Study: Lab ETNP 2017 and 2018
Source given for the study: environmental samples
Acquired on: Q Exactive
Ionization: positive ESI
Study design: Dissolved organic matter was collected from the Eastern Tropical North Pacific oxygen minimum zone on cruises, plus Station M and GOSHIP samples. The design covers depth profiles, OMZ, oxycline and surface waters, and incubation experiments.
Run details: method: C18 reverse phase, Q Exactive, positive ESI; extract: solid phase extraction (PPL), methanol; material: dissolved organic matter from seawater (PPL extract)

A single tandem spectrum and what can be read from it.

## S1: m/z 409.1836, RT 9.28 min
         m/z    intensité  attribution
     217.122           24
     227.107           25
     245.117           44
     259.133           20
     266.284           25
     277.142           59
     284.295           54
     363.178         1000 C18H28NaO6+ (loss of CH2O2)
     409.183          528 C19H30NaO8+ precursor
Annotation?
C19H30NaO8+; most likely C19H30O8 as [M+Na]+. No structure assigned. Another ion of the same compound would help confirm this.
